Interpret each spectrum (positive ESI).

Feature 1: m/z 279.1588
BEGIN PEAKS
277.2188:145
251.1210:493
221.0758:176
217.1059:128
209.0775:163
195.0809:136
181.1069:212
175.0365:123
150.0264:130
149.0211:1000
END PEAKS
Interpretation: Ion formula probably C16H23O4+. This scan alone may not settle the call. Some main peaks are unassigned, so the spectrum may be mixed. RT 137 s.

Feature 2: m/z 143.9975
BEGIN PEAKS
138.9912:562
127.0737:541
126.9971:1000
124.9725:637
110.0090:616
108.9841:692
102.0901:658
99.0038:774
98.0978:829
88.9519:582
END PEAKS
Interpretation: Ion formula probably C3H8Cl2NO+. This scan alone may not settle the call. Some main peaks are unassigned, so the spectrum may be mixed. RT 144 s.

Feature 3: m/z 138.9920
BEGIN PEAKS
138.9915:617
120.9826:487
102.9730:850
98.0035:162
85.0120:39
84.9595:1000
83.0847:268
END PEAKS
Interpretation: Reads as calcium adduct ion (CaCH7O5+). RT 145 s.

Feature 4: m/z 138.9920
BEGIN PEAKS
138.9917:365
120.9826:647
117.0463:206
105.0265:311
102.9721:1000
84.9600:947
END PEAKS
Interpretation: Reads as calcium adduct ion (CaCH7O5+). RT 151 s.

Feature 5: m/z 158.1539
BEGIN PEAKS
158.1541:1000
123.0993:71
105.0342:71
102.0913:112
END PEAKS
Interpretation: Likely formula C9H19NO ([M+H]+, ion C9H20NO+). RT 153 s.

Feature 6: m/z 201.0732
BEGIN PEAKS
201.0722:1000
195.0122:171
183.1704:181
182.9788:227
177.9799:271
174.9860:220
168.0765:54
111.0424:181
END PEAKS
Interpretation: Reads as inorganic or metal-containing ion. This scan alone may not settle the call. RT 156 s.

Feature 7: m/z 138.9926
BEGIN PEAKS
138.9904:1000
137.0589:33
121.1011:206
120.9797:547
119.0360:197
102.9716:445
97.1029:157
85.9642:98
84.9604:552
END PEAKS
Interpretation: Reads as calcium adduct ion (CaCH7O5+). RT 158 s.

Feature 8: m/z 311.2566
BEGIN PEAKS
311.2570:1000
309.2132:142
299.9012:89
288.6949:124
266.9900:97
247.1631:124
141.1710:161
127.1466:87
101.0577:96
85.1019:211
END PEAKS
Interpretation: Small ions: 127.1466 C9H19+, 85.1019 C6H13+. RT 160 s.

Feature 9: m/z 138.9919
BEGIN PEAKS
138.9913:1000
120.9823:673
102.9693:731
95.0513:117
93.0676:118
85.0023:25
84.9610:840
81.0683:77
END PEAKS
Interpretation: Reads as calcium adduct ion (CaCH7O5+). RT 161 s.

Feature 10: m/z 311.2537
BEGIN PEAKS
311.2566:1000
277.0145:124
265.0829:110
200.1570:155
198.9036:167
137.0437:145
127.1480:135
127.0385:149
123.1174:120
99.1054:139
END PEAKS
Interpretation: Small ions: 127.1480 C9H19+, 123.1174 C9H15+. RT 162 s.

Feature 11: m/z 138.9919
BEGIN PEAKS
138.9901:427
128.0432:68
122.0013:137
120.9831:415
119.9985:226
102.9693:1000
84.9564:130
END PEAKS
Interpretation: Reads as calcium adduct ion (CaCH7O5+). RT 163 s.

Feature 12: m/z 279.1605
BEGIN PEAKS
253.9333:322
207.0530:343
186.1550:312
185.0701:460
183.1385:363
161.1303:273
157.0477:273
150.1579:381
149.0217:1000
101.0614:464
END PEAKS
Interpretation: Ion formula probably C16H23O4+. This scan alone may not settle the call. RT 164 s.

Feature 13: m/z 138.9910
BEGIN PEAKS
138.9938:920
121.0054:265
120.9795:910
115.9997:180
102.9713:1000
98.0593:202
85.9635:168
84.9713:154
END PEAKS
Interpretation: Reads as inorganic or metal-containing ion. This scan alone may not settle the call. RT 165 s.

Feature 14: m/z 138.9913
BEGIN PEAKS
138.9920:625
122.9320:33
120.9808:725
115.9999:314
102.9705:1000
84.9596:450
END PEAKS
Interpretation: Reads as inorganic or metal-containing ion. RT 166 s.

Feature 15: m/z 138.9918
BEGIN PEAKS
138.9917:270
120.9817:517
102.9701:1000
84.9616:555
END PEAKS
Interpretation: Reads as calcium adduct ion (CaCH7O5+). RT 169 s.

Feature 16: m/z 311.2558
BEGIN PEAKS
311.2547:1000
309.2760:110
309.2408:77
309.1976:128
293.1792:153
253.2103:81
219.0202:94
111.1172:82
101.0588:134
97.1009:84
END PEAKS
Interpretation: Small ions: 111.1172 C8H15+, 97.1009 C7H13+. RT 169 s.

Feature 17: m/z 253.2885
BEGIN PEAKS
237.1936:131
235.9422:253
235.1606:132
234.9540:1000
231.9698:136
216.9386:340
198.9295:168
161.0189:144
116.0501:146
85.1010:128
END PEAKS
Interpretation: Small ions: 85.1010 C6H13+. RT 173 s.

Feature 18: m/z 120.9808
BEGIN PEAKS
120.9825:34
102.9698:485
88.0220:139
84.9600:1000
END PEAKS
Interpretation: Reads as inorganic or metal-containing ion. This scan alone may not settle the call. RT 173 s.

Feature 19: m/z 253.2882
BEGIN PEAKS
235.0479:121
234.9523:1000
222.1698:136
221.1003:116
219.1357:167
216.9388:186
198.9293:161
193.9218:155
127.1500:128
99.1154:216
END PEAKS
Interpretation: Small ions: 127.1500 C9H19+, 99.1154 C7H15+. RT 174 s.

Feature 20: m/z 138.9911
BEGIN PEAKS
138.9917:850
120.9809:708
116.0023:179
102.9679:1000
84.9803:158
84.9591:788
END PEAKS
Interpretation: Reads as calcium adduct ion (CaCH7O5+). RT 175 s.

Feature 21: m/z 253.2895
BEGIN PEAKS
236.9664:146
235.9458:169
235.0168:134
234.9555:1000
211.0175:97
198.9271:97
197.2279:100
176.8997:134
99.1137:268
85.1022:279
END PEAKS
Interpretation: Losses from the precursor: C4H8 to 197.2279. Small ions: 85.1022 C6H13+. RT 176 s.

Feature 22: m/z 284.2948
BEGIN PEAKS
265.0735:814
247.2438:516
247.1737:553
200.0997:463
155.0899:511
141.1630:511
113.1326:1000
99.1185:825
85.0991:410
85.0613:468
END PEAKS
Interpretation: Ion formula probably C18H38NO+. Some main peaks are unassigned, so the spectrum may be mixed. RT 200 s.

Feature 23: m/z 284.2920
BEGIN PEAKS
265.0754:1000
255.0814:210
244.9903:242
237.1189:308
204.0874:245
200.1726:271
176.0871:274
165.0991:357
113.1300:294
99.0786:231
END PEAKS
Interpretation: Ion formula probably C18H38NO+. This scan alone may not settle the call. Some main peaks are unassigned, so the spectrum may be mixed. RT 201 s.

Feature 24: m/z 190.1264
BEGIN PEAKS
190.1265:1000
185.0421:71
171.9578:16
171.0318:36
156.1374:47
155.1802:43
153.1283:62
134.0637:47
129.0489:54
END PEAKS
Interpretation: Losses from the precursor: H2S to 156.1374, C4H8 to 134.0637. RT 201 s.

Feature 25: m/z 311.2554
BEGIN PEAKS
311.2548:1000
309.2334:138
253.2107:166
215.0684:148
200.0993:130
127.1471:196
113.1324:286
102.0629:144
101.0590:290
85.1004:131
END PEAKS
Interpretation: Small ions: 127.1471 C9H19+, 113.1324 C8H17+, 85.1004 C6H13+. RT 206 s.

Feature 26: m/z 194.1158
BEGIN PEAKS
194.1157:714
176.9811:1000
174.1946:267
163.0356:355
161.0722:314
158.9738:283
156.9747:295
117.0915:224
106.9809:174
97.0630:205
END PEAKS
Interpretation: Reads as inorganic or metal-containing ion. This scan alone may not settle the call. RT 207 s.

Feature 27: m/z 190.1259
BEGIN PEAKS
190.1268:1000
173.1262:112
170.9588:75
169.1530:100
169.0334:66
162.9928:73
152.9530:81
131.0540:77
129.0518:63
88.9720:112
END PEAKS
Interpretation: Ion formula probably C9H20NOS+. This scan alone may not settle the call. RT 208 s.

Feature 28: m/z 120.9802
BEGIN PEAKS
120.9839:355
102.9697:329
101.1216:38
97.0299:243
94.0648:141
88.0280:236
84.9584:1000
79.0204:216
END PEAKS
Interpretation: Reads as inorganic or metal-containing ion. This scan alone may not settle the call. RT 210 s.

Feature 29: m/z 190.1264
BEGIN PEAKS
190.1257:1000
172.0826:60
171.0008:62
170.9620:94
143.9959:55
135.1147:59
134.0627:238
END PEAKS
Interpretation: Ion formula probably C9H20NOS+. RT 211 s.

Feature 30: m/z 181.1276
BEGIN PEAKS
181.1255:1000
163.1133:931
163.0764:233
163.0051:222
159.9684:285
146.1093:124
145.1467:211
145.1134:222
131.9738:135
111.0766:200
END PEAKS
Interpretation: Ion formula probably C8H21O2S+. This scan alone may not settle the call. RT 216 s.

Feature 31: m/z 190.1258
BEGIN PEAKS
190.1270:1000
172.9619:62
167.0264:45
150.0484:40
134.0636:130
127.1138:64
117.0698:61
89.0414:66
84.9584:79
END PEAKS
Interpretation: Likely formula C9H19NOS ([M+H]+, ion C9H20NOS+). RT 217 s.

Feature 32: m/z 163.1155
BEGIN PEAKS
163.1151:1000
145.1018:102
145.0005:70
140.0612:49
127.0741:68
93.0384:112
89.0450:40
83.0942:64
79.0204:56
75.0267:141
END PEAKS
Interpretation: Ion formula probably C8H19OS+. RT 218 s.

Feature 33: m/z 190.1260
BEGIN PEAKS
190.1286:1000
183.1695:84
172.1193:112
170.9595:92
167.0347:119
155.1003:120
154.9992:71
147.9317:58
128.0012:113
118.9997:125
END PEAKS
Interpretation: Ion formula probably C9H20NOS+. This scan alone may not settle the call. RT 218 s.

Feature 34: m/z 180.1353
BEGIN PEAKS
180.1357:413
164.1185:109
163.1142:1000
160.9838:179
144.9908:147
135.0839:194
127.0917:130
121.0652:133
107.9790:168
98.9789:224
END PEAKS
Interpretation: The ion is C9H19NNaO+. This ion alone may not settle the call. Some main peaks are unassigned, so the spectrum may be mixed. RT 221 s.

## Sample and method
Mass spectrometer: maXis
Study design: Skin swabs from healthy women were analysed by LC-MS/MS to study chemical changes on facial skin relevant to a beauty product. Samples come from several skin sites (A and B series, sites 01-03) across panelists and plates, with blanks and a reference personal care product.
Run type: blank
Method: C18 reverse phase, ESI positive, maXis
Study: Shiseido skin samples
Accession: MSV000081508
